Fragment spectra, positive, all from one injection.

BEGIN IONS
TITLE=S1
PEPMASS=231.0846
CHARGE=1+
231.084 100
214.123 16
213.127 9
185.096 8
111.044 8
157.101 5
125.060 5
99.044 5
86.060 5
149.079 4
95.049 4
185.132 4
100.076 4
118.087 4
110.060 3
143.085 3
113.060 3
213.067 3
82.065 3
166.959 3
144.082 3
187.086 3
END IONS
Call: Best ion formula, uncertain: C8H16NaO6+. A better scan would help confirm this. It comes off at 1.1 min.

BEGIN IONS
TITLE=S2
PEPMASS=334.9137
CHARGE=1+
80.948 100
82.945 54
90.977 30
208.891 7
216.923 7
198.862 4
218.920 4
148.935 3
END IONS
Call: Likely inorganic or metal-containing ion. It comes off at 0.6 min.

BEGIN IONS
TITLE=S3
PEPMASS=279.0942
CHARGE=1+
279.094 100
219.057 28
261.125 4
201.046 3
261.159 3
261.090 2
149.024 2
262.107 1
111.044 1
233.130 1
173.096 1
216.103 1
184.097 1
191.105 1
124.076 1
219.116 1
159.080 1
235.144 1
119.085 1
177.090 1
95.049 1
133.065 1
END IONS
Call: Best ion formula, uncertain: C18H16OP+. It comes off at 1.0 min.

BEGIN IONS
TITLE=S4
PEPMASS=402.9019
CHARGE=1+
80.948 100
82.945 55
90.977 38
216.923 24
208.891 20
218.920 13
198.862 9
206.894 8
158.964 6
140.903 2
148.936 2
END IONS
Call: Likely inorganic or metal-containing ion. It comes off at 0.6 min.

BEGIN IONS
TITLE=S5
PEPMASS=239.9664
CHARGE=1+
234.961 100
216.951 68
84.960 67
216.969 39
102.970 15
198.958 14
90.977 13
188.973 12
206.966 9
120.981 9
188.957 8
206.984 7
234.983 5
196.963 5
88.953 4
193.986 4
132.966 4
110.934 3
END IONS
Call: Likely inorganic or metal-containing ion. It comes off at 0.6 min.

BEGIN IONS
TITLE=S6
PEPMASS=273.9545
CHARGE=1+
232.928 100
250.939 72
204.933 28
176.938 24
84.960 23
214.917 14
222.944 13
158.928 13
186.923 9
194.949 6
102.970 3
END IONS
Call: Likely inorganic or metal-containing ion. It comes off at 0.6 min.

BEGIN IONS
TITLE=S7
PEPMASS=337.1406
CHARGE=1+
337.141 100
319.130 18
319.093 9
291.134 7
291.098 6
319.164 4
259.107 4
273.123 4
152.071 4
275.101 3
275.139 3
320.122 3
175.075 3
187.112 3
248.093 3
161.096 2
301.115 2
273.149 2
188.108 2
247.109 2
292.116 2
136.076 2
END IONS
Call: Mass differences fit H2O to 319.130, CH2O2 to 291.134, C2H6O to 291.098. Small ions: 152.071 C8H10NO2+. It comes off at 1.2 min.

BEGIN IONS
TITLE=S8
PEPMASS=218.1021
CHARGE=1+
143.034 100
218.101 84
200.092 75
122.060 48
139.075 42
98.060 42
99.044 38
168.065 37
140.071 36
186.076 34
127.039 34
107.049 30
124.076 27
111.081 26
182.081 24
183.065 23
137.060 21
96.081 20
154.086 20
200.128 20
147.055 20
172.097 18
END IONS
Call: Best ion formula, uncertain: C9H16NO5+. It comes off at 0.9 min.
Peak assignments: 96.081: C6H10N+; 98.060: C5H8NO+; 99.044: C5H7O2+; 107.049: C7H7O+; 111.081: C7H11O+; 122.060: C7H8NO+ (C2H8O4 lost); 124.076: C7H10NO+ (C2H6O4 lost); 127.039: C6H7O3+ (C3H9NO2 lost); 137.060: C8H9O2+ (CH7NO3 lost); 139.075: C8H11O2+ (CH5NO3 lost); 140.071: C7H10NO2+ (C2H6O3 lost); 143.034: C6H7O4+ (C3H9NO lost); 154.086: C8H12NO2+ (CH2O2 + H2O lost); 168.065: C8H10NO3+ (CH6O2 lost); 172.097: C8H14NO3+ (CH2O2 lost); 182.081: C9H12NO3+ (2 H2O lost); 183.065: C9H11O4+ (H2O + NH3 lost); 186.076: C8H12NO4+ (CH4O lost); 200.092: C9H14NO4+ (H2O lost); 218.101: C9H16NO5+ (precursor)

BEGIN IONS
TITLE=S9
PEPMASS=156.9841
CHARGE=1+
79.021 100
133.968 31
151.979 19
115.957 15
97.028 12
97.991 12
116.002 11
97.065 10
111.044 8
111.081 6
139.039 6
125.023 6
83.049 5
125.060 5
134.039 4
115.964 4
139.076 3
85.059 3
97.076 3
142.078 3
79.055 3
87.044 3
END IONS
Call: No annotation. It comes off at 0.7 min.

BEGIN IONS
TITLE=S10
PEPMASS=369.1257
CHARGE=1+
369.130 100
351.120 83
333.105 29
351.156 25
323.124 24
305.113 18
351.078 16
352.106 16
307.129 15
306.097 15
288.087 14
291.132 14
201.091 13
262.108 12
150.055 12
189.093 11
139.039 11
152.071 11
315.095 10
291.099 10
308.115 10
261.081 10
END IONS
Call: Mass differences fit 2 H2O to 333.105, 3 H2O to 315.095. Small ions: 152.071 C8H10NO2+, 139.039 C7H7O3+. It comes off at 1.2 min.

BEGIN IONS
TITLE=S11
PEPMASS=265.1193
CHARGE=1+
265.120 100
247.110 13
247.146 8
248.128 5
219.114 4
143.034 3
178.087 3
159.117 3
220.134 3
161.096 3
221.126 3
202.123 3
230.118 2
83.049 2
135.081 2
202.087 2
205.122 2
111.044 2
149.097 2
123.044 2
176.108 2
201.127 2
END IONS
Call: Best ion formula, uncertain: C13H17N2O4+. Another ion of the same compound would help confirm this. It comes off at 1.2 min.

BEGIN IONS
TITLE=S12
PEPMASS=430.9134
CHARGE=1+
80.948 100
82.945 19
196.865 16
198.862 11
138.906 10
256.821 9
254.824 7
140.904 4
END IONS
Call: Likely inorganic or metal-containing ion. It comes off at 0.6 min.

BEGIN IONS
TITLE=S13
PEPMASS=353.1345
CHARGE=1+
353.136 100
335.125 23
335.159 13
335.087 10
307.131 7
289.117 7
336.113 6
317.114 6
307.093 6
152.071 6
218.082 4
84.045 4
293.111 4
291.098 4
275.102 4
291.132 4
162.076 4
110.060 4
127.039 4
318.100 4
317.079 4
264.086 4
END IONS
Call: Best ion formula, uncertain: C16H21N2O7+. It comes off at 1.0 min.
Peak assignments: 84.045: C4H6NO+; 110.060: C6H8NO+; 127.039: C6H7O3+; 152.071: C8H10NO2+; 162.076: C6H12NO4+; 218.082: C12H12NO3+; 264.086: C13H14NO5+ (C3H7NO2 lost); 275.102: C14H15N2O4+ (C2H6O3 lost); 289.117: C12H19NO7+•; 291.098: C14H15N2O5+ (C2H6O2 lost); 307.093: C14H15N2O6+ (C2H6O lost); 317.114: C16H17N2O5+ (2 H2O lost); 335.125: C16H19N2O6+ (H2O lost); 353.136: C16H21N2O7+ (precursor)

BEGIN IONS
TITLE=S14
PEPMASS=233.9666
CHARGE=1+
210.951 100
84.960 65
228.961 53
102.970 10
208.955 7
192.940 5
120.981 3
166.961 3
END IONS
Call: Likely inorganic or metal-containing ion. It comes off at 0.6 min.

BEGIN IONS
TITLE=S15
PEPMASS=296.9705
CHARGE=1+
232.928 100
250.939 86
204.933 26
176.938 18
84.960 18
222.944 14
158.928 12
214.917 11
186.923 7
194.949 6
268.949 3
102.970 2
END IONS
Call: Likely inorganic or metal-containing ion. It comes off at 0.6 min.

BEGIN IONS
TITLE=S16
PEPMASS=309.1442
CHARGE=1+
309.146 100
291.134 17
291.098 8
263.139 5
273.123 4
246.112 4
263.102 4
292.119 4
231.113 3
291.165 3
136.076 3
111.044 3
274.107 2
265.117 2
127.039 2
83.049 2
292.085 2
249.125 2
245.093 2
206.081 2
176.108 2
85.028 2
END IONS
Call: Ion C15H21N2O5+, likely [M+H]+ of C15H20N2O5; structure open. It comes off at 1.0 min.
Peak assignments: 83.049: C5H7O+; 85.028: C4H5O2+; 111.044: C6H7O2+; 127.039: C6H7O3+; 136.076: C8H10NO+; 176.108: C11H14NO+; 206.081: C11H12NO3+; 231.113: C13H15N2O2+ (C2H6O3 lost); 245.093: C13H13N2O3+ (C2H8O2 lost); 246.112: C14H16NO3+ (CH5NO2 lost); 249.125: C13H17N2O3+ (C2H4O2 lost); 263.102: C13H15N2O4+ (C2H6O lost); 263.139: C14H19N2O3+ (CH2O2 lost); 273.123: C15H17N2O3+ (2 H2O lost); 274.107: C15H16NO4+ (H2O + NH3 lost); 291.134: C15H19N2O4+ (H2O lost); 292.119: C15H18NO5+ (NH3 lost); 309.146: C15H21N2O5+ (precursor)

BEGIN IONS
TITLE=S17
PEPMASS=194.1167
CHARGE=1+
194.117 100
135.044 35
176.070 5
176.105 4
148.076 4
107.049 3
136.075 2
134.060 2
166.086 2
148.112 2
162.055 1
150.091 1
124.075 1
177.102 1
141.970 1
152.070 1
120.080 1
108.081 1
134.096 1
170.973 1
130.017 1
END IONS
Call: Ion C11H16NO2+, likely [M+H]+ of C11H15NO2; structure open. It comes off at 1.1 min.
Candidates for C11H15NO2 [M+H]+, with the chance of each: 0.13 2-phenyl-2-(propylamino)acetic acid, CCCNC(C(=O)O)c1ccccc1; 0.07 2-phenyl-2-(trimethylazaniumyl)acetate, C[N+](C)(C)C(C(=O)[O-])c1ccccc1; 0.80 something else
Peak assignments: 107.049: C7H7O+ (C4H9NO lost); 134.060: C8H8NO+ (C3H8O lost); 135.044: C8H7O2+ (C3H9N lost); 136.075: C8H10NO+ (C3H6O lost); 148.076: C9H10NO+ (C2H6O lost); 148.112: C10H14N+ (CH2O2 lost); 166.086: C9H12NO2+ (C2H4 lost); 194.117: C11H16NO2+ (precursor)

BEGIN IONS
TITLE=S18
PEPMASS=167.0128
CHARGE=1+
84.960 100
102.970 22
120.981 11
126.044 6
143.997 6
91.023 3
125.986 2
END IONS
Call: Likely inorganic or metal-containing ion. It comes off at 0.9 min.

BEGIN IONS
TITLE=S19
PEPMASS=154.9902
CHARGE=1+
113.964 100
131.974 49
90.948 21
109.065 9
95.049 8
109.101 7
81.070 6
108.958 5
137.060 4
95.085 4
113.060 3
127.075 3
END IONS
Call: Probably not a sample metabolite as such: iron adduct ion, FeC4H7N2O+. It comes off at 0.5 min.

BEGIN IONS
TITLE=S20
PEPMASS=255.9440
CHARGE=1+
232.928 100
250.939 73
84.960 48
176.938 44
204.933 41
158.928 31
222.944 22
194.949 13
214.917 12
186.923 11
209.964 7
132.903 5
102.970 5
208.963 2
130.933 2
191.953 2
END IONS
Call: Likely inorganic or metal-containing ion. It comes off at 0.6 min.

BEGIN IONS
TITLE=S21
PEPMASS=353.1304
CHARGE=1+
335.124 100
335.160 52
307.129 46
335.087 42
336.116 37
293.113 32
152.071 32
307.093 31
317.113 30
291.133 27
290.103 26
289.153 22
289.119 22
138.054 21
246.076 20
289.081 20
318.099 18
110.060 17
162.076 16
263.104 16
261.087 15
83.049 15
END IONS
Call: Small ions: 152.071 C8H10NO2+, 110.060 C6H8NO+, 83.049 C5H7O+. It comes off at 1.0 min.

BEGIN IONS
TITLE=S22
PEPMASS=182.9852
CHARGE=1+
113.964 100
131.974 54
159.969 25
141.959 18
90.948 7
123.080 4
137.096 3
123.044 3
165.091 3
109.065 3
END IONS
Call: Likely inorganic or metal-containing ion. A better scan would help confirm this. It comes off at 0.5 min.

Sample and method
Source given for the study: environmental samples
Mass spectrometer: Q Exactive
Setting: Station M
Method: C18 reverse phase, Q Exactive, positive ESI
Extract: solid phase extraction (PPL), methanol
Material: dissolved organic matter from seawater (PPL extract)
Project: Lab ETNP 2017 and 2018
